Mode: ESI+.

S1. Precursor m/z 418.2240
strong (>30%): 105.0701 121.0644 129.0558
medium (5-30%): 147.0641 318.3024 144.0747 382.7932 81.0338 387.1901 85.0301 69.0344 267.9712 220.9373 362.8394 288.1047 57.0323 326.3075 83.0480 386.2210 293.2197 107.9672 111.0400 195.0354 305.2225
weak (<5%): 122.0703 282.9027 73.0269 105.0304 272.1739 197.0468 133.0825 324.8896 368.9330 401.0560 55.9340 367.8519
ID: Ion formula probably C23H32NO6+. This scan alone may not settle the call. Confidence 0.72. RT = 806 s.
Peak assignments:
- 69.0344 = C4H5O+
- 81.0338 = C5H5O+
- 105.0701 = C8H9+
- 121.0644 = C8H9O+
- 129.0558 = C6H9O3+

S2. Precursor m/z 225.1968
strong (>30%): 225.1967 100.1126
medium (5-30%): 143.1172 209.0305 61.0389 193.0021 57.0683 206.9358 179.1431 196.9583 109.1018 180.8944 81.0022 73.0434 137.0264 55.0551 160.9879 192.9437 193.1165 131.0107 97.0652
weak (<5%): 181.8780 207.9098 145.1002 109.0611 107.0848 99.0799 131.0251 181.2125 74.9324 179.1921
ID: Tentatively Dicyclohexylurea, O=C(NC1CCCCC1)NC1CCCCC1 (C13H24N2O, [M+H]+). RT = 808 s

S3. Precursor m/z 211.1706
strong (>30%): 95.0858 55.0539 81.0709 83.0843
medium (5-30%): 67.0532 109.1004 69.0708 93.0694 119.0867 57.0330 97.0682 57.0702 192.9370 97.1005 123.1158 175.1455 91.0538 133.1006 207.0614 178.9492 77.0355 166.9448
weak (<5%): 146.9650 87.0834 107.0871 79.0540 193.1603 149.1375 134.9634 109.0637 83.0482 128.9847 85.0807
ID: Likely the lipid FA 13:1;O (C13H24O3, [M+H-H2O]+). Confidence 0.71. RT = 798 s.
Peak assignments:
- 55.0539 = C4H7+
- 57.0330 = C3H5O+
- 57.0702 = C4H9+
- 69.0708 = C5H9+
- 81.0709 = C6H9+
- 91.0538 = C7H7+
- 93.0694 = C7H9+
- 95.0858 = C7H11+
- 97.1005 = C7H13+
- 133.1006 = C10H13+ loss of C3H10O2

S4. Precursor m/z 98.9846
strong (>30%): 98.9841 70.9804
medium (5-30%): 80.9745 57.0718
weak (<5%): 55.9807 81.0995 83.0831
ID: Reads as inorganic or metal-containing ion. This scan alone may not settle the call. Confidence 0.78. RT = 809 s

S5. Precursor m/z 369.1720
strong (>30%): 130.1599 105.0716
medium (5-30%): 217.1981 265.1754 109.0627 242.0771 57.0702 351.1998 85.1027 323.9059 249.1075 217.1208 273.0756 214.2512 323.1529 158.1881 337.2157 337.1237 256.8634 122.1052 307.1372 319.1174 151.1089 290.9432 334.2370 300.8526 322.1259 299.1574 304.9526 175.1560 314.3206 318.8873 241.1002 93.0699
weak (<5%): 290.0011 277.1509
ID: Not annotated. RT = 804 s

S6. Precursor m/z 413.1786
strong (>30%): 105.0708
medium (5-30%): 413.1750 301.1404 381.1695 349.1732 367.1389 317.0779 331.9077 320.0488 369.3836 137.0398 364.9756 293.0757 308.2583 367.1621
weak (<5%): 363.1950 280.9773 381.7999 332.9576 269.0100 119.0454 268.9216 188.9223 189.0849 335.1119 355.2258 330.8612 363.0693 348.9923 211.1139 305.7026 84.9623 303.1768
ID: Ranked ion formulas (unconfirmed): C15H29N2O11+ (score 0.09, explains 46%). RT = 807 s

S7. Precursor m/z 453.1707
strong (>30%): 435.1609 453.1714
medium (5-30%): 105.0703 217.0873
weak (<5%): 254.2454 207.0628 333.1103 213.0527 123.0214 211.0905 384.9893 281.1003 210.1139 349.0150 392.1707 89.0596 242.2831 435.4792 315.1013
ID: Losses from the precursor: H2O to 435.1609. RT = 803 s

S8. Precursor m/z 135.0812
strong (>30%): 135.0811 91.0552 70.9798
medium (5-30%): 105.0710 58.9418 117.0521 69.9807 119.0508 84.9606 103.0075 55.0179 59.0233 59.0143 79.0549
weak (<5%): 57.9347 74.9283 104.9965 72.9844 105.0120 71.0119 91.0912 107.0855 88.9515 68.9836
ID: Ion C9H11O+, likely [M+H]+ of C9H10O; structure open. RT = 801 s

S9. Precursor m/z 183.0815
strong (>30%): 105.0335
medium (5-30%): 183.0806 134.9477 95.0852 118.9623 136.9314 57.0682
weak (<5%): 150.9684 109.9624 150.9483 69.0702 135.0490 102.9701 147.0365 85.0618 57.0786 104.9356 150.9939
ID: Tentatively Benzophenone, O=C(c1ccccc1)c1ccccc1 or a related isomer (C13H10O, [M+H]+). Likely class: Benzene and substituted derivatives. Confidence 0.60. RT = 810 s.
Peak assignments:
- 105.0335 = C7H5O+ loss of C6H6
- 183.0806 = C13H11O+ precursor
Possible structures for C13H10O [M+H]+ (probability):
- Benzophenone, O=C(c1ccccc1)c1ccccc1 (39%)
- something else (61%)

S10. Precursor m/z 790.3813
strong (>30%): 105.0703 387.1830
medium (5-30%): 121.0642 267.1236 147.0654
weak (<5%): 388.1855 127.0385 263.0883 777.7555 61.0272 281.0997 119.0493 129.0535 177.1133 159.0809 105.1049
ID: Ion C44H56NO12+, likely [2M+NH4]+ of C22H26O6; structure open. Another ion of the same compound would help confirm this. Confidence 0.89. RT = 799 s.
Peak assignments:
- 105.0703 = C8H9+
- 121.0642 = C8H9O+
- 127.0385 = C6H7O3+
- 147.0654 = C6H11O4+
- 267.1236 = C14H19O5+

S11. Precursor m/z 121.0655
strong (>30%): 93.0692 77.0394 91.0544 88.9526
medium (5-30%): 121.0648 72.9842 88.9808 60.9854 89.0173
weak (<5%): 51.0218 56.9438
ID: Ion formula probably C8H9O+. This scan alone may not settle the call. Confidence 0.70. RT = 801 s.
Peak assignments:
- 77.0394 = C6H5+ loss of C2H4O
- 91.0544 = C7H7+ loss of CH2O
- 93.0692 = C7H9+ loss of CO
- 121.0648 = C8H9O+ precursor

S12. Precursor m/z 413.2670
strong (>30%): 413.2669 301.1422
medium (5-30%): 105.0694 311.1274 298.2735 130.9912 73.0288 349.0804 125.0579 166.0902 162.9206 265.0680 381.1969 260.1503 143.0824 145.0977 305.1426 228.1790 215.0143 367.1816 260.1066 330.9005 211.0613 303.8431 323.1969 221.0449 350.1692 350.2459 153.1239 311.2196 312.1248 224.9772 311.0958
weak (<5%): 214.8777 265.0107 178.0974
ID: Ion formula probably C24H38NaO4+. RT = 812 s

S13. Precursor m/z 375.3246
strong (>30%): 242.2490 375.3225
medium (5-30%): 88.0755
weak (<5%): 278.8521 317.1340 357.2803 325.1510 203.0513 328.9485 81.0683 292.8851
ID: Ion formula probably C20H43N2O4+. Likely class: Carboxylic acids and derivatives. This scan alone may not settle the call. Confidence 0.71. RT = 815 s.
Peak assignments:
- 88.0755 = C4H10NO+
- 242.2490 = C15H32NO+
- 375.3225 = C20H43N2O4+ precursor

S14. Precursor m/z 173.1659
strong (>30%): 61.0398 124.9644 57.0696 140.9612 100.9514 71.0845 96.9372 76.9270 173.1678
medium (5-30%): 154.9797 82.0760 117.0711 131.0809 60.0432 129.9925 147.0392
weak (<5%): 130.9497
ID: Ion formula probably C9H21N2O+. This scan alone may not settle the call. Some main peaks are unassigned, so the spectrum may be mixed. RT = 811 s

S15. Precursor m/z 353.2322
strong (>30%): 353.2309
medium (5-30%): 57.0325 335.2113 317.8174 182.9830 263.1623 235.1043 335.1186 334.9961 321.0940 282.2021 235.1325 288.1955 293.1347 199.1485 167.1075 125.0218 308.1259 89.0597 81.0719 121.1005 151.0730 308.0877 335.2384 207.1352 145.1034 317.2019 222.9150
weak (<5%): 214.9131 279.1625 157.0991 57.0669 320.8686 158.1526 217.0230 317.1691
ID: Ion formula probably C18H34NaO5+. This spectrum alone may not be enough to confirm it. RT = 811 s

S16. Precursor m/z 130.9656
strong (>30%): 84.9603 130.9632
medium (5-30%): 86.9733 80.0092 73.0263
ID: Reads as inorganic or metal-containing ion. This scan alone may not settle the call. Confidence 0.78. RT = 808 s

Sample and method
Organism or sample type: Mus musculus
MS platform: 6545 Q-TOF LC/MS
Preparation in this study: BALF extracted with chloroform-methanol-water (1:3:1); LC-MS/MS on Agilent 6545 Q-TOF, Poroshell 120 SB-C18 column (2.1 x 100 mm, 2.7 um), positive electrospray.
Sample metadata: treatment: sham; material: bronchoalveolar lavage fluid; latitude and longitude as deposited: 40.00 N, 83.02 W; health: ARDS (acute respiratory distress syndrome); extract: chloroform-methanol-water (1:3:1)
Study: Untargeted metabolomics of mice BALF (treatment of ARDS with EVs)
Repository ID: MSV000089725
